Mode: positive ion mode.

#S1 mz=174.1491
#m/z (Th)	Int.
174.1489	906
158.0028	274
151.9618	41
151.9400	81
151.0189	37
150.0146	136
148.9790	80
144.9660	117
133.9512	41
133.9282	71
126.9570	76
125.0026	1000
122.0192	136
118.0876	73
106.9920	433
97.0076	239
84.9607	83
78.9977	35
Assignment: The ion is C9H20NO2+. Much of the strong signal is not assigned to this ion. It comes off at 0.6 min.

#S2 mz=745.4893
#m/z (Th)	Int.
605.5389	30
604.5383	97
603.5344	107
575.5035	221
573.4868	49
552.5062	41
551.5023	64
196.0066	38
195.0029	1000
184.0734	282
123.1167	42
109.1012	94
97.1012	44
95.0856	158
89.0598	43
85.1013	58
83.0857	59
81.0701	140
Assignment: By mass alone: 109.1012 C8H13+, 95.0856 C7H11+, 85.1013 C6H13+, 83.0857 C6H11+, 81.0701 C6H9+. It comes off at 5.5 min.

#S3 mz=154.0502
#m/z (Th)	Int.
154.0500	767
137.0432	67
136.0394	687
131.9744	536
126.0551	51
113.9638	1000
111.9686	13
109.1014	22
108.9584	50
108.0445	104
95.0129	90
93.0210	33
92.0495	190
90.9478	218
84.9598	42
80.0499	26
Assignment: C7H8NO3+; most likely C7H7NO3 as [M+H]+. No structure assigned. Much of the strong signal is not assigned to this ion. It comes off at 2.5 min.

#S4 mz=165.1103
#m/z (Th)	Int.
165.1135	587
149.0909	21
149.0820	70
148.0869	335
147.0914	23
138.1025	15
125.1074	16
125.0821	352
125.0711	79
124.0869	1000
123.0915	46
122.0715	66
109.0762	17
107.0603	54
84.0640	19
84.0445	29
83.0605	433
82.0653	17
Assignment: By mass alone: 83.0605 C4H7N2+. It comes off at 6.2 min.

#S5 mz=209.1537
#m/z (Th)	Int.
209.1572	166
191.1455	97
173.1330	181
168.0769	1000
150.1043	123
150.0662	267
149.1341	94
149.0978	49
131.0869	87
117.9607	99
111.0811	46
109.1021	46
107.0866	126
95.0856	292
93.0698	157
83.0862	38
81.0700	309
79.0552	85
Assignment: The ion is C13H21O2+. A better scan would help confirm this. It comes off at 5.8 min.

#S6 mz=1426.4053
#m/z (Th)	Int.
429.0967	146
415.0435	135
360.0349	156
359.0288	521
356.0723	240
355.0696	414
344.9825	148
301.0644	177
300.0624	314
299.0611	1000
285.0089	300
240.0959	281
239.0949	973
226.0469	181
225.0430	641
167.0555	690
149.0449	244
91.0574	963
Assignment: Reads as siloxane background ion. It comes off at 6.6 min.

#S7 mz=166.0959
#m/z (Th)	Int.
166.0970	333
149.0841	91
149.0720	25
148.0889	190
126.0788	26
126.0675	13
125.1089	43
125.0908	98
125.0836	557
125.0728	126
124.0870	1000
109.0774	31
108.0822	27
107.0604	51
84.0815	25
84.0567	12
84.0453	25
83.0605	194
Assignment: C8H12N3O+; most likely C8H11N3O as [M+H]+. No structure assigned. It comes off at 6.9 min.
Possible structures for C8H11N3O [M+H]+ (probability): CC(=O)Nc1ccc(C)c(N)n1 (in silico), p=8% | CC(=O)Nc1cc(C)cc(N)n1 (in silico), p=4% | CC(=O)Nc1nc(N)ccc1C (in silico), p=3% | none of these, p=85%
Peaks: 83.0605 C4H7N2+ | 107.0604 C6H7N2+ | 124.0870 C6H10N3+ | 166.0970 C8H12N3O+ (precursor)

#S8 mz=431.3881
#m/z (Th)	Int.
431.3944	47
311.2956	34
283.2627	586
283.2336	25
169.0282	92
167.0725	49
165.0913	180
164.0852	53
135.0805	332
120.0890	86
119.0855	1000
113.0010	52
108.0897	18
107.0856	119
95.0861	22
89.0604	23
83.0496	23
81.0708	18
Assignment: By mass alone: 165.0913 C10H13O2+, 135.0805 C9H11O+, 119.0855 C9H11+, 107.0856 C8H11+. Ranked ion formulas (unconfirmed): C29H51O2+ 0.48. It comes off at 5.8 min.

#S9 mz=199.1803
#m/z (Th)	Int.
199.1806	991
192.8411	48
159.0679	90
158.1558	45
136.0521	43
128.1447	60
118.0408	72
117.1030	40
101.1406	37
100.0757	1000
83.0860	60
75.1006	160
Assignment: Best ion formula, uncertain: C11H23N2O+. Possibly formed in the source. It comes off at 6.0 min.
Peaks: 83.0860 C6H11+ | 100.0757 C5H10NO+ | 117.1030 C5H13N2O+ | 199.1806 C11H23N2O+ (precursor)

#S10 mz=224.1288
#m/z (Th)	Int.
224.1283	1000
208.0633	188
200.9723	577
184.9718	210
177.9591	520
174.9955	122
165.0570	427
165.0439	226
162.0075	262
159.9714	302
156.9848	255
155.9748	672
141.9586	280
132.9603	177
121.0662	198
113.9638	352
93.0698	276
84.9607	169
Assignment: Best ion formula, uncertain: C12H18NO3+. A better scan would help confirm this. Much of the strong signal is not assigned to this ion. It comes off at 0.7 min.

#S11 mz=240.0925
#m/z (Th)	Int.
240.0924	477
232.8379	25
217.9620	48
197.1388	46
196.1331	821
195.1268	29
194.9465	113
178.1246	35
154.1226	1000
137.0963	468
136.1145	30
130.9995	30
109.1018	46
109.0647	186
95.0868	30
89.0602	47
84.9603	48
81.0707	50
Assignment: Unknown. It comes off at 2.3 min.

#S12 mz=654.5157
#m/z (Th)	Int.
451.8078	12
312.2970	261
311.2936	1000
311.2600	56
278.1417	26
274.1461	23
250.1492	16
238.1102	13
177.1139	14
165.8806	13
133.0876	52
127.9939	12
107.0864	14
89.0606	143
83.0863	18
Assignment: Best ion formula, uncertain: C34H72NO10+. This spectrum alone may not be enough to confirm it. It comes off at 6.0 min.

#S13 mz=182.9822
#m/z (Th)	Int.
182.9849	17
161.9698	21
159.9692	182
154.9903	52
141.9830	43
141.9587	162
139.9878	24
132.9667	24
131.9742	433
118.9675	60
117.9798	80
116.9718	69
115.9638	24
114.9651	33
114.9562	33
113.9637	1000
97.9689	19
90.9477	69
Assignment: Reads as inorganic or metal-containing ion. It comes off at 5.6 min.

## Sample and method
Organism: Zea mays with Bacillus subtilis
MS platform: Q-Exactive
Preparation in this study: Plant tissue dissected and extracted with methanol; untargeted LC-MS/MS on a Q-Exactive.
Treatment: Bacillus subtilis inoculation
Extract: methanol
Material: corn plant tissue
Title: Corn-Bacillus Interaction V
Repository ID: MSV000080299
